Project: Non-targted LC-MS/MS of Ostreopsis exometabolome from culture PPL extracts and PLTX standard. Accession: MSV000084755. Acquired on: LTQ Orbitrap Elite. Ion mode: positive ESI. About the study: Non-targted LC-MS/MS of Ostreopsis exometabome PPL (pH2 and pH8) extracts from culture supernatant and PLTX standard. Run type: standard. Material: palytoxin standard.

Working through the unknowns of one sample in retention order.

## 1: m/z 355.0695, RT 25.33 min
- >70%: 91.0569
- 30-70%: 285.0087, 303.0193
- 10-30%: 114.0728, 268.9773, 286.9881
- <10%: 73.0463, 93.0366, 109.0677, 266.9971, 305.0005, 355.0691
Reads as siloxane background ion. (p = 0.95)

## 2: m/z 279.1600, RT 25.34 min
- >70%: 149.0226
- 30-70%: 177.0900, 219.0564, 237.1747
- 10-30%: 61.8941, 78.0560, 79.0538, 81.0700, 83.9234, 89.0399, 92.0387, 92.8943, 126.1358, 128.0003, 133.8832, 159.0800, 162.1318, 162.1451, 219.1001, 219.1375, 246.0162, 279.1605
Mass differences fit C2H4O2 to 219.1375. Formula: undetermined. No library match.

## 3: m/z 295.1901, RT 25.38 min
- >70%: 221.1165 [C13H17O3+ loss of C4H10O]
- 30-70%: 85.0279 [C4H5O2+], 101.0228 [C4H5O3+], 139.1114 [C9H15O+], 175.1111 [C12H15O+], 193.1217 [C12H17O2+]
- 10-30%: 83.0851 [C6H11+], 133.1007 [C10H13+], 161.0958 [C11H13O+], 165.0542 [C9H9O3+], 179.1063 [C11H15O2+], 203.1058, 239.1266 [C13H19O4+ loss of C4H8]
- <10%: 57.0695 [C4H9+], 73.0283, 119.0332, 119.0850, 121.1010 [C9H13+], 137.0590 [C8H9O2+], 137.0955 [C9H13O+], 147.1163, 151.1111, 165.0901, 177.1270, 195.1729, 249.1846 [C16H25O2+ loss of CH2O2], 277.1785, 295.1893 [precursor]
C17H27O4+; most likely C17H26O4 as [M+H]+. No structure assigned. (p = 0.87)

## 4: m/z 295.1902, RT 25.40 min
- >70%: 221.1167 [C13H17O3+ loss of C4H10O]
- 30-70%: 85.0280 [C4H5O2+], 101.0230 [C4H5O3+], 175.1114 [C12H15O+], 193.1219 [C12H17O2+]
- 10-30%: 139.1116 [C9H15O+], 165.0543 [C9H9O3+], 179.1064 [C11H15O2+], 203.1063, 239.1271 [C13H19O4+ loss of C4H8]
- <10%: 57.0702 [C4H9+], 73.0284, 83.0852 [C6H11+], 119.0332, 119.0847, 121.1007 [C9H13+], 123.0806, 133.1010 [C10H13+], 137.0595 [C8H9O2+], 137.0960, 147.1165 [C11H15+], 161.0959 [C11H13O+], 165.0912, 177.1281, 195.1745, 249.1851 [C16H25O2+ loss of CH2O2], 277.1791, 295.1920 [precursor]
C17H27O4+; most likely C17H26O4 as [M+H]+. No structure assigned. (p = 0.87)

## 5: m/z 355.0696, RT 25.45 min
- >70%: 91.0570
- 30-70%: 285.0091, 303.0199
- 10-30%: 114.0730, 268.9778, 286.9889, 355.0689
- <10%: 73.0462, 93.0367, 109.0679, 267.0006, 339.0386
Reads as siloxane background ion. (p = 0.95)

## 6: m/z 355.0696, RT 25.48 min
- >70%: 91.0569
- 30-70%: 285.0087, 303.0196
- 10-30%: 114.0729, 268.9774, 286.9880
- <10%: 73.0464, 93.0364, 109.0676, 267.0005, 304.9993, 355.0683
Reads as siloxane background ion. (p = 0.95)

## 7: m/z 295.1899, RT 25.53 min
- >70%: 221.1166 [C13H17O3+ loss of C4H10O]
- 30-70%: 85.0280 [C4H5O2+], 101.0229 [C4H5O3+], 139.1114 [C9H15O+], 175.1113 [C12H15O+], 193.1217 [C12H17O2+]
- 10-30%: 133.1010 [C10H13+], 161.0957 [C11H13O+], 165.0543 [C9H9O3+], 179.1063 [C11H15O2+], 203.1062, 239.1271 [C13H19O4+ loss of C4H8]
- <10%: 57.0703 [C4H9+], 73.0281, 83.0492, 83.0851 [C6H11+], 95.0854, 119.0336 [C4H7O4+], 119.0851, 121.1009 [C9H13+], 135.1170, 137.0593 [C8H9O2+], 137.0959 [C9H13O+], 147.1170, 195.1748, 249.1846 [C16H25O2+ loss of CH2O2], 277.1808, 295.1930 [precursor]
C17H27O4+; most likely C17H26O4 as [M+H]+. No structure assigned. (p = 0.87)

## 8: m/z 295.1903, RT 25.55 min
- >70%: 221.1167 [C13H17O3+ loss of C4H10O]
- 30-70%: 85.0280 [C4H5O2+], 101.0229 [C4H5O3+], 175.1114 [C12H15O+], 193.1218 [C12H17O2+]
- 10-30%: 133.1007 [C10H13+], 139.1114 [C9H15O+], 161.0956 [C11H13O+], 165.0542 [C9H9O3+], 179.1064 [C11H15O2+], 203.1061, 239.1272 [C13H19O4+ loss of C4H8]
- <10%: 57.0695 [C4H9+], 73.0280, 83.0489, 83.0851 [C6H11+], 119.0338, 119.0853, 121.1007 [C9H13+], 137.0592 [C8H9O2+], 137.0956 [C9H13O+], 147.1167, 165.0909, 183.0643, 195.1739, 249.1843 [C16H25O2+ loss of CH2O2], 277.1788, 295.1900 [precursor]
C17H27O4+; most likely C17H26O4 as [M+H]+. No structure assigned. (p = 0.88)

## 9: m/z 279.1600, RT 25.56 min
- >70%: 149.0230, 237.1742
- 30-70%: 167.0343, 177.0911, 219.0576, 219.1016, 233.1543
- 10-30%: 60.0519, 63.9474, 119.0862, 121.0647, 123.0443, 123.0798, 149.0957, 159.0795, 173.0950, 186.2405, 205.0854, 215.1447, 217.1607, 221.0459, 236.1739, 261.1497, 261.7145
Mass differences fit H2O to 261.1497, CH2O2 to 233.1543, CH2O2 + H2O to 215.1447. Formula: undetermined. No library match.

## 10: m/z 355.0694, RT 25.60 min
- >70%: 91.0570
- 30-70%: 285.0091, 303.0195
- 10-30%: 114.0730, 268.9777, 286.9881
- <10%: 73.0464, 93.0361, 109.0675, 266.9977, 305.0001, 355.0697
Reads as siloxane background ion. (p = 0.95)

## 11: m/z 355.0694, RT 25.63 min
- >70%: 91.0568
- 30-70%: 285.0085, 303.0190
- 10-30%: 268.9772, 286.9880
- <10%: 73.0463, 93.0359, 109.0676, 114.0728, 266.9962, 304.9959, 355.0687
Reads as siloxane background ion. (p = 0.95)

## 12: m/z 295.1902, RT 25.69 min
- >70%: 221.1167 [C13H17O3+ loss of C4H10O]
- 30-70%: 85.0280 [C4H5O2+], 101.0229 [C4H5O3+], 175.1114 [C12H15O+], 193.1219 [C12H17O2+]
- 10-30%: 133.1011 [C10H13+], 139.1115 [C9H15O+], 161.0959 [C11H13O+], 165.0544 [C9H9O3+], 179.1061 [C11H15O2+], 203.1062, 239.1272 [C13H19O4+ loss of C4H8]
- <10%: 57.0702 [C4H9+], 73.0283, 83.0485, 83.0852 [C6H11+], 95.0854, 119.0339, 119.0847, 121.1007 [C9H13+], 135.1165, 137.0592 [C8H9O2+], 137.0955 [C9H13O+], 147.1165, 195.1741, 249.1845 [C16H25O2+ loss of CH2O2], 277.1779, 295.1904 [precursor]
C17H27O4+; most likely C17H26O4 as [M+H]+. No structure assigned. (p = 0.87)

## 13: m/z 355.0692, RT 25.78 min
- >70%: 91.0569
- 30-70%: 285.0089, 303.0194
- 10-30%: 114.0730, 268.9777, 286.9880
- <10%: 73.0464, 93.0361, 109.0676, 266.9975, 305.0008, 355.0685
Reads as siloxane background ion. (p = 0.95)

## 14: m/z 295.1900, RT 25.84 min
- >70%: 221.1164 [C13H17O3+ loss of C4H10O]
- 30-70%: 85.0279 [C4H5O2+], 101.0227 [C4H5O3+], 175.1111 [C12H15O+], 193.1216 [C12H17O2+]
- 10-30%: 133.1006 [C10H13+], 139.1113 [C9H15O+], 161.0954 [C11H13O+], 165.0539 [C9H9O3+], 179.1058 [C11H15O2+], 203.1058, 239.1268 [C13H19O4+ loss of C4H8]
- <10%: 57.0695 [C4H9+], 73.0280, 83.0485, 83.0850 [C6H11+], 119.0329, 119.0845, 121.1007 [C9H13+], 137.0593 [C8H9O2+], 137.0958, 147.1166, 183.0634, 195.1731, 207.0999, 249.1837 [C16H25O2+ loss of CH2O2], 277.1785 [C17H25O3+ loss of H2O], 295.1890 [precursor]
C17H27O4+; most likely C17H26O4 as [M+H]+. No structure assigned. (p = 0.88)

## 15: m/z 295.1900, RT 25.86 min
- >70%: 221.1165 [C13H17O3+ loss of C4H10O]
- 30-70%: 85.0279 [C4H5O2+], 101.0228 [C4H5O3+], 175.1112 [C12H15O+], 193.1217 [C12H17O2+]
- 10-30%: 83.0850 [C6H11+], 133.1008 [C10H13+], 139.1113 [C9H15O+], 161.0958 [C11H13O+], 165.0542 [C9H9O3+], 179.1062 [C11H15O2+], 203.1062, 239.1267 [C13H19O4+ loss of C4H8]
- <10%: 57.0702 [C4H9+], 73.0285, 83.0491, 119.0337 [C4H7O4+], 119.0853 [C9H11+], 121.1005 [C9H13+], 137.0589 [C8H9O2+], 137.0957, 147.1171, 151.1118, 183.0650, 195.1737, 249.1839 [C16H25O2+ loss of CH2O2], 277.1790 [C17H25O3+ loss of H2O], 295.1902 [precursor]
C17H27O4+; most likely C17H26O4 as [M+H]+. No structure assigned. (p = 0.87)

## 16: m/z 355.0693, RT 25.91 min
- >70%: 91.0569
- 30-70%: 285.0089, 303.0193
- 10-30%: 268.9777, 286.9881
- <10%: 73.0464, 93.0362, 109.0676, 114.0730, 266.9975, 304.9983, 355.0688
Reads as siloxane background ion. (p = 0.95)

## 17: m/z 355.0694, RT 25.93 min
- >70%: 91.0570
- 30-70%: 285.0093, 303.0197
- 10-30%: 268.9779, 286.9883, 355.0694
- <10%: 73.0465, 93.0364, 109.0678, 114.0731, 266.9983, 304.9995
Reads as siloxane background ion. (p = 0.95)

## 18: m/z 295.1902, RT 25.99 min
- >70%: 221.1167 [C13H17O3+ loss of C4H10O]
- 30-70%: 85.0280 [C4H5O2+], 101.0229 [C4H5O3+], 175.1113 [C12H15O+], 193.1219 [C12H17O2+]
- 10-30%: 83.0852 [C6H11+], 133.1008 [C10H13+], 139.1114 [C9H15O+], 161.0957 [C11H13O+], 165.0543 [C9H9O3+], 179.1063 [C11H15O2+], 203.1064, 239.1274 [C13H19O4+ loss of C4H8]
- <10%: 57.0695 [C4H9+], 73.0282, 119.0334 [C4H7O4+], 119.0850 [C9H11+], 121.1008 [C9H13+], 123.0801, 137.0597 [C8H9O2+], 137.0961, 147.1163, 151.1120, 177.1273, 195.1744 [C13H23O+], 249.1843 [C16H25O2+ loss of CH2O2], 277.1790, 295.1902 [precursor]
C17H27O4+; most likely C17H26O4 as [M+H]+. No structure assigned. (p = 0.88)

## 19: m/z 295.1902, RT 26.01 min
- >70%: 221.1167 [C13H17O3+ loss of C4H10O]
- 30-70%: 85.0280 [C4H5O2+], 101.0230 [C4H5O3+], 175.1113 [C12H15O+], 193.1219 [C12H17O2+]
- 10-30%: 133.1009 [C10H13+], 139.1115 [C9H15O+], 161.0956 [C11H13O+], 165.0543 [C9H9O3+], 179.1063 [C11H15O2+], 203.1064, 239.1272 [C13H19O4+ loss of C4H8]
- <10%: 57.0696 [C4H9+], 73.0284, 83.0490, 83.0851 [C6H11+], 119.0331, 119.0853 [C9H11+], 121.1008 [C9H13+], 137.0595 [C8H9O2+], 137.0958, 147.1165, 151.1114, 167.1064, 183.0650, 195.1741, 249.1850 [C16H25O2+ loss of CH2O2], 277.1792 [C17H25O3+ loss of H2O]
C17H27O4+; most likely C17H26O4 as [M+H]+. No structure assigned. (p = 0.87)
